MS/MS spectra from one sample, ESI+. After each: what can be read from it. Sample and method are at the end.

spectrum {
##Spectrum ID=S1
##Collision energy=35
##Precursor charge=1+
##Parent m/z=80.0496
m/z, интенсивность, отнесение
80.0499, 100, precursor
53.0389, 8, C4H5+ (HCN lost)
78.2551, 2, 
63.4822, 1, 
}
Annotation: Composition C5H6N+; not identified further. This scan alone may not settle the call. Estimated probability 0.98. Observed at 1208 s.

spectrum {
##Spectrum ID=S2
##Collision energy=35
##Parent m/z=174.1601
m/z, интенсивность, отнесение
100.0762, 100, C5H10NO+ (C3H10N2 lost)
174.1609, 18, precursor
58.0653, 14, C3H8N+ (C5H12N2O lost)
156.1501, 8, C8H18N3+ (H2O lost)
157.1341, 8, C8H17N2O+ (NH3 lost)
72.0447, 5, C3H6NO+ (C5H14N2 lost)
167.9083, 5, 
52.9822, 4, 
132.0810, 4, 
}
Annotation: Tentatively N-[3-(3-aminopropylamino)propyl]acetamide, CC(=O)NCCCNCCCN (C8H19N3O, [M+H]+). Estimated probability 0.52. Observed at 1208 s.
Candidates for C8H19N3O [M+H]+, with the chance of each: N-[3-(3-aminopropylamino)propyl]acetamide, CC(=O)NCCCNCCCN (52%); other (48%)

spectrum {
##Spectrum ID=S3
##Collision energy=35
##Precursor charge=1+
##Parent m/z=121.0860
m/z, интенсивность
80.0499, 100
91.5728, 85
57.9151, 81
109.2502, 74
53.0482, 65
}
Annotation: Best ion formula, uncertain: C5H13O3+. Some main peaks are unassigned, so the spectrum may be mixed. Observed at 1209 s.

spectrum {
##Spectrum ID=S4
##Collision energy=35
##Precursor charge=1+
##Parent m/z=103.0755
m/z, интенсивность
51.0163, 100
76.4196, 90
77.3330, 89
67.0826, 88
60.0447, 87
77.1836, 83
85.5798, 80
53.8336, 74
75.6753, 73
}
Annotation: Likely formula C5H10O2 ([M+H]+, ion C5H11O2+). Some main peaks are unassigned, so the spectrum may be mixed. Observed at 1210 s.

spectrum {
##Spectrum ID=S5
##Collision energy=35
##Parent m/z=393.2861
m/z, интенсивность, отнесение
376.2611, 100, C21H34N3O3+ (NH3 lost)
112.8963, 32, 
176.8763, 8, 
302.1858, 7, 
137.0778, 6, 
275.1778, 6, C16H23N2O2+ (C5H14N2O lost)
249.1601, 6, C14H21N2O2+ (C7H16N2O lost)
68.0820, 6, 
366.9553, 6, 
160.9019, 6, 
95.0663, 5, 
256.7987, 5, 
52.9054, 5, 
}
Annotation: Best ion formula, uncertain: C21H37N4O3+. This scan alone may not settle the call. Estimated probability 0.86. Observed at 1210 s.

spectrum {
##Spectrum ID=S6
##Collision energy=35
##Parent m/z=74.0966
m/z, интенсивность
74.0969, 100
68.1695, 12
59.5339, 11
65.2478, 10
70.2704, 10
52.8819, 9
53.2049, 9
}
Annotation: Composition C4H12N+; not identified further. This scan alone may not settle the call. Observed at 1211 s.

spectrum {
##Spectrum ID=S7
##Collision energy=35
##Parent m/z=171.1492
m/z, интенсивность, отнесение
72.0449, 100, C3H6NO+ (C6H13N lost)
171.1496, 43, precursor
89.0713, 41, C3H9N2O+ (C6H10 lost)
94.9300, 33, 
112.8960, 23, 
55.0544, 23, C4H7+ (C5H12N2O lost)
52.0808, 13, 
}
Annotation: Tentatively 3-Cyclohexyl-1,1-dimethylurea, CN(C)C(=O)NC1CCCCC1 (C9H18N2O, [M+H]+). Estimated probability 0.60. Observed at 1211 s.
Candidates for C9H18N2O [M+H]+, with the chance of each: 3-Cyclohexyl-1,1-dimethylurea, CN(C)C(=O)NC1CCCCC1 (60%); N,N,4,4,6-pentamethyl-5,6-dihydro-1,3-oxazin-2-amine, CC1CC(C)(C)N=C(N(C)C)O1 (5%); other (35%)

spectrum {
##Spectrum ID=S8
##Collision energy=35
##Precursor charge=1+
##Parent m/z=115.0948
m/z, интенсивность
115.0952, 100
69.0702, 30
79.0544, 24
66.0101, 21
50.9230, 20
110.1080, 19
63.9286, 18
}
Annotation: Composition C6H12NO+; not identified further. The selected precursor is its M+1 isotope peak. The spectrum may be mixed. Observed at 1211 s.

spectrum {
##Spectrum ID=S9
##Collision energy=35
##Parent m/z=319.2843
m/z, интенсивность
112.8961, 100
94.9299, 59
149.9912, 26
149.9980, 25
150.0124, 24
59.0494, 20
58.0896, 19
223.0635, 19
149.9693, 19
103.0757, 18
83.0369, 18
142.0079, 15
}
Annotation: Best ion formula, uncertain: C18H39O4+. This ion alone may not settle the call. Some main peaks are unassigned, so the spectrum may be mixed. The spectrum may be mixed. Observed at 1212 s.

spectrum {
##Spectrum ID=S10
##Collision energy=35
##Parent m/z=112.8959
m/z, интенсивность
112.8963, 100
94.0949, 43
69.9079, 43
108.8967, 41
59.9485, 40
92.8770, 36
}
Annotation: Reads as inorganic or metal-containing ion. Estimated probability 0.65. Observed at 1212 s.

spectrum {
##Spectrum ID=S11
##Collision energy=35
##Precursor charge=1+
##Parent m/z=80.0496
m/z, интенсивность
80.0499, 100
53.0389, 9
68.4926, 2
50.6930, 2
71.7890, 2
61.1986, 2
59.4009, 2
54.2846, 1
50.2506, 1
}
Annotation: Composition C5H6N+; not identified further. This scan alone may not settle the call. Observed at 1213 s.

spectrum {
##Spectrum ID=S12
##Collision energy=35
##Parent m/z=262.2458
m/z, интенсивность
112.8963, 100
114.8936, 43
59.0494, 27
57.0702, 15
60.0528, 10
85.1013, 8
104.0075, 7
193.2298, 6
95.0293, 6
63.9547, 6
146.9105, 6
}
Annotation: Composition C15H33O3+; not identified further. The selected precursor is its M+1 isotope peak. Observed at 1214 s.

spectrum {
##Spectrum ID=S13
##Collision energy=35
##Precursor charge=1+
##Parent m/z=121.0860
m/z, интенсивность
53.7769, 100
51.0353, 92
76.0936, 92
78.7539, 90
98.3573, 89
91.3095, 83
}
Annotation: Best ion formula, uncertain: C5H13O3+. This scan alone may not settle the call. Some main peaks are unassigned, so the spectrum may be mixed. Observed at 1214 s.

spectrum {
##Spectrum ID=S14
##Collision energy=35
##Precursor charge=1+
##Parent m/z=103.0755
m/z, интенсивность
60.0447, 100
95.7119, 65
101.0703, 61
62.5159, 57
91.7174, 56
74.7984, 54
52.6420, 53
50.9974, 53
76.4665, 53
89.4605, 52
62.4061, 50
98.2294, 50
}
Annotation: Likely formula C5H10O2 ([M+H]+, ion C5H11O2+). Some main peaks are unassigned, so the spectrum may be mixed. Observed at 1215 s.

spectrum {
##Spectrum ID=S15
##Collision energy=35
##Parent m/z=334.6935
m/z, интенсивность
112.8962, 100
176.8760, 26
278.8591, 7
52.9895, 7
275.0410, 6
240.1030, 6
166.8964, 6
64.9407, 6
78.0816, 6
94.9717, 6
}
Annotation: Reads as inorganic or metal-containing ion. Estimated probability 0.65. Observed at 1215 s.

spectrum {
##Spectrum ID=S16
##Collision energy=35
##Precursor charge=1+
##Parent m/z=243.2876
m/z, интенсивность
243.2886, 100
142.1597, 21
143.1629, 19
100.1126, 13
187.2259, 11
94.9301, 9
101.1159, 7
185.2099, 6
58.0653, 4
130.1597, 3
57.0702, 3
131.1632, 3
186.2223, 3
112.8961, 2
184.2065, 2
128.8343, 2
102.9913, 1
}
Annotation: Composition C16H36N+; not identified further. The selected precursor is its M+1 isotope peak. Observed at 1216 s.

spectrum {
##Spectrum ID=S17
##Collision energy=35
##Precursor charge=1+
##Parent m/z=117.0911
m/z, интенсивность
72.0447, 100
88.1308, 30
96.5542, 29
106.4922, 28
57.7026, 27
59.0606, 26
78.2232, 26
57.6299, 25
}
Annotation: Composition C6H13O2+; not identified further. This scan alone may not settle the call. Some main peaks are unassigned, so the spectrum may be mixed. Observed at 1216 s.

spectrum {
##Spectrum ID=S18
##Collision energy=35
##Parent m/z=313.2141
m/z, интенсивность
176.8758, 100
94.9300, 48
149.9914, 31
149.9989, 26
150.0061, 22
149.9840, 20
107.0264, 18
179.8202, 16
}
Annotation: Composition C16H34KO3+; not identified further. This ion alone may not settle the call. Some main peaks are unassigned, so the spectrum may be mixed. Observed at 1217 s.

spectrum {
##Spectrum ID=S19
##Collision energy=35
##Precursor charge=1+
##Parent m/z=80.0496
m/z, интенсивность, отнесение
80.0499, 100, precursor
53.0389, 8, C4H5+ (HCN lost)
50.8165, 2, 
73.7030, 2, 
60.1655, 2, 
}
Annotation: Composition C5H6N+; not identified further. This scan alone may not settle the call. Estimated probability 0.97. Observed at 1218 s.

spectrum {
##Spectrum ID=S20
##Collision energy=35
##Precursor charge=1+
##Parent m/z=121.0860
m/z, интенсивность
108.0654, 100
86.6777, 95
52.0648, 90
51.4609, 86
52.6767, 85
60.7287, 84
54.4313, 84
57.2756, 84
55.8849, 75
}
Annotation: Best ion formula, uncertain: C5H13O3+. This scan alone may not settle the call. Some main peaks are unassigned, so the spectrum may be mixed. Observed at 1220 s.

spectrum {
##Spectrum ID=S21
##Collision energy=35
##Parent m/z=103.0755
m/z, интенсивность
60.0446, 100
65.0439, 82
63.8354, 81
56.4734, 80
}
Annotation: Composition C5H11O2+; not identified further. This scan alone may not settle the call. Some main peaks are unassigned, so the spectrum may be mixed. Observed at 1220 s.

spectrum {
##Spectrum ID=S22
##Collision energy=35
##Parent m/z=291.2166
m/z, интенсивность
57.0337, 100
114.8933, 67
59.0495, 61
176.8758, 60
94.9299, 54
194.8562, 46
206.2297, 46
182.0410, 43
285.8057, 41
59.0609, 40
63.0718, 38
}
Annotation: Best ion formula, uncertain: C15H31O5+. Some main peaks are unassigned, so the spectrum may be mixed. Observed at 1220 s.

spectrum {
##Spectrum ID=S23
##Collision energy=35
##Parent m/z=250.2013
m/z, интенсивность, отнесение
57.0339, 100, C3H5O+ (C9H23NO3 lost)
59.0495, 41, C3H7O+ (C9H21NO3 lost)
176.8759, 20, 
157.1227, 12, C9H17O2+ (C3H11NO2 lost)
99.0810, 11, C6H11O+ (C6H17NO3 lost)
115.0757, 10, C6H11O2+ (C6H17NO2 lost)
52.9839, 7, 
105.8944, 7, 
219.1821, 7, 
53.0172, 6, 
185.1053, 6, 
220.9955, 6, 
50.0804, 6, 
64.9863, 6, HO4+ (C12H27N lost)
}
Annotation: Best ion formula, uncertain: C12H28NO4+. Estimated probability 0.67. Observed at 1220 s.
Candidates for C12H24O4 [M+NH4]+, with the chance of each: C=CCOCC(C)OCC(C)OCC(C)O (31%); 2-[2-(2-prop-2-enoxypropoxy)propoxy]propan-1-ol, C=CCOC(C)COC(C)COC(C)CO (5%); other (64%)

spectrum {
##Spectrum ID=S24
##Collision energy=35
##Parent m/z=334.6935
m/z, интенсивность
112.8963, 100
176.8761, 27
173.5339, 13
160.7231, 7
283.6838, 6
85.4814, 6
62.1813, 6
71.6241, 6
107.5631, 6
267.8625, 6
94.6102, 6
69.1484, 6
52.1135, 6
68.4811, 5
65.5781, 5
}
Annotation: Reads as inorganic or metal-containing ion. This scan alone may not settle the call. Estimated probability 0.78. Observed at 1220 s.

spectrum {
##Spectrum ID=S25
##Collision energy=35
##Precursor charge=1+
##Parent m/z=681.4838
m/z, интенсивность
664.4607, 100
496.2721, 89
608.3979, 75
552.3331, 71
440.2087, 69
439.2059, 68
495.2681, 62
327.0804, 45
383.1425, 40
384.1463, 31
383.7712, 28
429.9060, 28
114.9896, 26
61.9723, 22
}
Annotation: Best ion formula, uncertain: C42H67NO4P+. The selected precursor is its M+1 isotope peak. Observed at 1221 s.

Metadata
Species: Vibrio cholerae
Mass spectrometer: Thermo Fusion Orbitrap
Method: hilic pos
Material: bacterial cells
Strain: N16961 background
This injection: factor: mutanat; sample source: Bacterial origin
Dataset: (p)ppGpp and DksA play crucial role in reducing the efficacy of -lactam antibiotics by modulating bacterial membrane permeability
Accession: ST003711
